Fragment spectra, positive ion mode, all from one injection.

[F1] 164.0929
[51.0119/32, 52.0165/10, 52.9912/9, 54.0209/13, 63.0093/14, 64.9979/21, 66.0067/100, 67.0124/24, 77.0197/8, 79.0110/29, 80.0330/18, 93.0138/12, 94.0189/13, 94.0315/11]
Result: The ion is C7H10N5+. This scan alone may not settle the call. Some main peaks are unassigned, so the spectrum may be mixed. RT = 52 s

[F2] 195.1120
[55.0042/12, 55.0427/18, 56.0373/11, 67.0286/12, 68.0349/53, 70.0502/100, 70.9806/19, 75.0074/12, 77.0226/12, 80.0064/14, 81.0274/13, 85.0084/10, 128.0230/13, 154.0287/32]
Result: Tentative composition C10H15N2O2+. This scan alone may not settle the call. Some main peaks are unassigned, so the spectrum may be mixed. RT = 52 s

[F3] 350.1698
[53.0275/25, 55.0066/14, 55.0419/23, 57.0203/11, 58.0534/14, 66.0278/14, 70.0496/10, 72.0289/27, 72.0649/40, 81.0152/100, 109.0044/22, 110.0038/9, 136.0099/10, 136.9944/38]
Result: Tentative composition C17H24N3O5+. This ion alone may not settle the call. Some main peaks are unassigned, so the spectrum may be mixed. RT = 53 s

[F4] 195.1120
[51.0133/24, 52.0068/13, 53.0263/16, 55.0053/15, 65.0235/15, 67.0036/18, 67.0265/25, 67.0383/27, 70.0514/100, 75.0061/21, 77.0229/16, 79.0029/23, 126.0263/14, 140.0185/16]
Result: Tentative composition C10H15N2O2+. Some main peaks are unassigned, so the spectrum may be mixed. RT = 53 s

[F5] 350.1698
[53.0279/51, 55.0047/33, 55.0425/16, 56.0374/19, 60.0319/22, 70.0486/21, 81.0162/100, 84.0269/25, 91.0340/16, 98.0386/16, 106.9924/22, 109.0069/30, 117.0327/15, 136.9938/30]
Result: Tentative composition C17H24N3O5+. This ion alone may not settle the call. Some main peaks are unassigned, so the spectrum may be mixed. RT = 53 s

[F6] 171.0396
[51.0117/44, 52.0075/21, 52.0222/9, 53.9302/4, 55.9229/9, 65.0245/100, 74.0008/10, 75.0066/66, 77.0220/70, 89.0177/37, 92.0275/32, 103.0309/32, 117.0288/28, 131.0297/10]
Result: Tentative composition C9H8NaO2+. This ion alone may not settle the call. Some main peaks are unassigned, so the spectrum may be mixed. RT = 55 s

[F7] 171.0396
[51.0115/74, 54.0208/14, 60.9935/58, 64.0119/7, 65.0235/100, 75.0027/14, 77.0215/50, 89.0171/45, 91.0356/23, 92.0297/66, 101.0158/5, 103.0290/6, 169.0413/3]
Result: Tentative composition C9H8NaO2+. This ion alone may not settle the call. Some main peaks are unassigned, so the spectrum may be mixed. RT = 56 s

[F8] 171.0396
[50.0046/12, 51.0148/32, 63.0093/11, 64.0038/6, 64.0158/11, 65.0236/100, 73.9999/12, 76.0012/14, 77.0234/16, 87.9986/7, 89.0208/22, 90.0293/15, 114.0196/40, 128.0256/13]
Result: Tentative composition C9H8NaO2+. This ion alone may not settle the call. Some main peaks are unassigned, so the spectrum may be mixed. RT = 56 s

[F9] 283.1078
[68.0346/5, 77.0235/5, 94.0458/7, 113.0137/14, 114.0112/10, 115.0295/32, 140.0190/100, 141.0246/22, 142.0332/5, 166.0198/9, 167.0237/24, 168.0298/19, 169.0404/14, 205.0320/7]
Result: The ion is C16H15N2O3+. This scan alone may not settle the call. Some main peaks are unassigned, so the spectrum may be mixed. RT = 56 s

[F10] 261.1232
[51.0124/17, 54.0321/7 = C3H4N+, 55.0053/9, 65.0240/14 = CH5O3+, 68.0354/7, 70.0508/100, 71.0533/12, 77.0222/95 = C2H5O3+, 78.0253/8, 79.0405/24, 81.0268/8, 81.9420/8, 91.0364/34, 107.0276/29]
Result: Tentatively cyclo(tyrosyl-prolyl), O=C1NC(Cc2ccc(O)cc2)C(=O)N2CCCC12 or a related isomer (C14H16N2O3, [M+H]+). Class: Carboxylic acids and derivatives. This scan alone may not settle the call. Confidence 0.67. RT = 57 s.
Ranked candidates for C14H16N2O3 [M+H]+: cyclo(tyrosyl-prolyl), O=C1NC(Cc2ccc(O)cc2)C(=O)N2CCCC12 67%; other 33%

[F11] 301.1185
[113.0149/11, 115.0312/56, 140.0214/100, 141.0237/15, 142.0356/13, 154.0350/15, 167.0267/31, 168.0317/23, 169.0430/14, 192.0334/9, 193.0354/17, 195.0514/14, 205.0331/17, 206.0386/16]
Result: The ion is C16H17N2O4+. This scan alone may not settle the call. Some main peaks are unassigned, so the spectrum may be mixed. RT = 57 s

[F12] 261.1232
[51.0117/17, 55.0058/15, 56.0090/5, 56.0453/6, 65.0257/18, 66.0183/6, 69.0384/10, 70.0513/65, 77.0242/100 = C2H5O3+, 78.0224/15, 79.0378/15 = C2H7O3+, 91.0345/32, 92.0377/9, 107.0277/24]
Result: Likely cyclo(tyrosyl-prolyl), O=C1NC(Cc2ccc(O)cc2)C(=O)N2CCCC12 or a close isomer (C14H16N2O3, [M+H]+). Class: Carboxylic acids and derivatives. This scan alone may not settle the call. Confidence 0.85. RT = 57 s.
Ranked candidates for C14H16N2O3 [M+H]+: cyclo(tyrosyl-prolyl), O=C1NC(Cc2ccc(O)cc2)C(=O)N2CCCC12 85%; other 15%

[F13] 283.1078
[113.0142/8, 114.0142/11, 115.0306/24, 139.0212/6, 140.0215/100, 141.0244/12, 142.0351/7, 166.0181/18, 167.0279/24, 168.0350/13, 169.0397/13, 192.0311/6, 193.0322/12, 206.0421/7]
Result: Likely formula C16H14N2O3 ([M+H]+, ion C16H15N2O3+). Class: Harmala alkaloids. This scan alone may not settle the call. Confidence 0.88. RT = 58 s

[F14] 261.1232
[51.0118/23, 55.0047/24, 55.0307/7, 55.0441/8, 65.0251/19, 68.0348/8, 69.0216/7, 70.0503/59, 77.0222/100 = C2H5O3+, 79.0369/19, 91.0346/6, 106.0315/5, 107.0259/45, 108.0268/5]
Result: Tentatively cyclo(tyrosyl-prolyl), O=C1NC(Cc2ccc(O)cc2)C(=O)N2CCCC12 or a related isomer (C14H16N2O3, [M+H]+). Class: Carboxylic acids and derivatives. This scan alone may not settle the call. Confidence 0.67. RT = 58 s.
Ranked candidates for C14H16N2O3 [M+H]+: cyclo(tyrosyl-prolyl), O=C1NC(Cc2ccc(O)cc2)C(=O)N2CCCC12 67%; other 33%

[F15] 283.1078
[89.0219/6 = C3H5O3+, 113.0149/18, 115.0314/20, 116.0330/8, 139.0254/5, 140.0202/100, 141.0228/11, 142.0341/6, 166.0255/10, 167.0231/15, 168.0328/12, 169.0409/9, 193.0331/8, 205.0337/10]
Result: Likely formula C16H14N2O3 ([M+H]+, ion C16H15N2O3+). Class: Harmala alkaloids. This scan alone may not settle the call. Confidence 0.90. RT = 59 s

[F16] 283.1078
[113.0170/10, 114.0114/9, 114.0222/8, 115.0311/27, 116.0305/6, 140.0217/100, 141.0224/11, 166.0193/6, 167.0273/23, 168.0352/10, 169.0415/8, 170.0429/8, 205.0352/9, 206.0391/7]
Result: Likely formula C16H14N2O3 ([M+H]+, ion C16H15N2O3+). Class: Harmala alkaloids. This scan alone may not settle the call. Confidence 0.90. RT = 59 s

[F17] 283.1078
[113.0196/19, 114.0147/9, 115.0353/29, 116.0330/10 = C4H6NO3+, 139.0275/8, 140.0263/100, 141.0236/12, 165.0276/5 = C7H5N2O3+, 166.0255/10, 167.0307/14, 168.0374/11, 169.0468/21, 205.0403/6, 207.0512/5]
Result: Likely formula C16H14N2O3 ([M+H]+, ion C16H15N2O3+). Class: Harmala alkaloids. This scan alone may not settle the call. Confidence 0.90. RT = 59 s

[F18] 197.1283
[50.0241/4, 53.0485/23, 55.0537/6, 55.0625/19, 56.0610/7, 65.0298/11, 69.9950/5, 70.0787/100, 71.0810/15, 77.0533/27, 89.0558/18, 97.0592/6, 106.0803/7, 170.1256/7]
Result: Tentative composition C10H17N2O2+. This scan alone may not settle the call. RT = 60 s

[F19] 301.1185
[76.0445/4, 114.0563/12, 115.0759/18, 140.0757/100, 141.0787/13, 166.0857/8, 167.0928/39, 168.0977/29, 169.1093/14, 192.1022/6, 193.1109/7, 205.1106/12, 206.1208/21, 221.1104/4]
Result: The ion is C16H17N2O4+. This scan alone may not settle the call. Some main peaks are unassigned, so the spectrum may be mixed. RT = 60 s

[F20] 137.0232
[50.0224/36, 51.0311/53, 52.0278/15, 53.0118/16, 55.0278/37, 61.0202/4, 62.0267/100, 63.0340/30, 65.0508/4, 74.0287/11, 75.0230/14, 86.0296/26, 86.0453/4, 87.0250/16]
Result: The ion is C7H5O3+. This scan alone may not settle the call. Some main peaks are unassigned, so the spectrum may be mixed. RT = 61 s

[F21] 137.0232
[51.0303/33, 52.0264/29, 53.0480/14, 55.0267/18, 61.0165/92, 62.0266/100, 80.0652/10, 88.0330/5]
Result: The ion is C7H5O3+. This scan alone may not settle the call. Some main peaks are unassigned, so the spectrum may be mixed. RT = 61 s

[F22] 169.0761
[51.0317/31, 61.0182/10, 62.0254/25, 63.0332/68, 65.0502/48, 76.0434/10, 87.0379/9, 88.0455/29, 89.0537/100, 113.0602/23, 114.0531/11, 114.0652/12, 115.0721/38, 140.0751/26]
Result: The ion is C11H9N2+. This scan alone may not settle the call. Some main peaks are unassigned, so the spectrum may be mixed. RT = 62 s

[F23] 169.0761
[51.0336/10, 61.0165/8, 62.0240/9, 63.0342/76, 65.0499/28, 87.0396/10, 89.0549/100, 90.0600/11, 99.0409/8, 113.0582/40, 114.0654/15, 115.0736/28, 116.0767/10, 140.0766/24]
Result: The ion is C11H9N2+. This scan alone may not settle the call. Some main peaks are unassigned, so the spectrum may be mixed. RT = 62 s

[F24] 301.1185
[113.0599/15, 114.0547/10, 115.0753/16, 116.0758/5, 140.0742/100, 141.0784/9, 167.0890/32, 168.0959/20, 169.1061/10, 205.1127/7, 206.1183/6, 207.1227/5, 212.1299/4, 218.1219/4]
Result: The ion is C16H17N2O4+. This scan alone may not settle the call. Some main peaks are unassigned, so the spectrum may be mixed. RT = 62 s

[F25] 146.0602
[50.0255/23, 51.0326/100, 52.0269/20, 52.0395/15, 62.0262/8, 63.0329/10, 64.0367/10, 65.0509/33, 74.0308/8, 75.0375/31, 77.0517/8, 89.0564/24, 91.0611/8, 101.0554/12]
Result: The ion is C9H8NO+. This scan alone may not settle the call. Some main peaks are unassigned, so the spectrum may be mixed. RT = 62 s

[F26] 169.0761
[51.0235/14 = C4H3+, 63.0220/100 = C5H3+, 64.0259/13, 65.0387/36 = C5H5+, 75.0221/16, 76.0312/12, 77.0365/12, 86.0148/15, 88.0276/23, 89.0381/86 = C7H5+ (loss of C4H4N2), 90.0428/20, 113.0387/19 = C9H5+ (loss of C2H4N2), 114.0456/21, 115.0529/38 = C9H7+ (loss of C2H2N2)]
Result: Tentatively Norharman, c1ccc2c(c1)[nH]c1cnccc12 (C11H8N2, [M+H]+). Confidence 0.53. RT = 63 s.
Ranked candidates for C11H8N2 [M+H]+: Norharman, c1ccc2c(c1)[nH]c1cnccc12 53%; C1=Cc2c[nH]c3cccc(c23)C=N1 4%; other 43%

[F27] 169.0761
[50.0030/10 = C3N+, 51.0127/11, 62.0020/17 = C4N+, 63.0094/100, 65.0257/34, 89.0199/65, 90.0205/13, 90.0302/9, 91.0243/11, 113.0156/19, 114.0211/18, 115.0282/28, 140.0215/16, 141.0264/7]
Result: Likely formula C11H8N2 ([M+H]+, ion C11H9N2+). This scan alone may not settle the call. Confidence 0.93. RT = 63 s.
Ranked candidates for C11H8N2 [M+H]+: Norharman, c1ccc2c(c1)[nH]c1cnccc12 48%; C1=Cc2c[nH]c3cccc(c23)C=N1 4%; other 48%

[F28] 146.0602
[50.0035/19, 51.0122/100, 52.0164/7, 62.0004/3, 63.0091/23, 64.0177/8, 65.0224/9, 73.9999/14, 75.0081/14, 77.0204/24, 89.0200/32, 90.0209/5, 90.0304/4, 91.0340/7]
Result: Tentative composition C9H8NO+. This scan alone may not settle the call. Some main peaks are unassigned, so the spectrum may be mixed. RT = 63 s

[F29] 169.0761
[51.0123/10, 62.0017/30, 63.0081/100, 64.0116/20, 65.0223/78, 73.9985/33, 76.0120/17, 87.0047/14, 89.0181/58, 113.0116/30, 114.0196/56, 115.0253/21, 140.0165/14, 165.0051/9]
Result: The ion is C11H9N2+. This scan alone may not settle the call. Some main peaks are unassigned, so the spectrum may be mixed. RT = 64 s

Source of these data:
Organism or sample type: Antarctic bacteria
Acquired on: Agilent QTOF
Study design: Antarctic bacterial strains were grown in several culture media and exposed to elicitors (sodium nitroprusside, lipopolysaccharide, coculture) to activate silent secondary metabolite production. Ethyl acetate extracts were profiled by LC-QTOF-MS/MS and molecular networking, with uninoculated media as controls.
Sample: treatment: lipopolysaccharide (LPS); medium: YES
Project: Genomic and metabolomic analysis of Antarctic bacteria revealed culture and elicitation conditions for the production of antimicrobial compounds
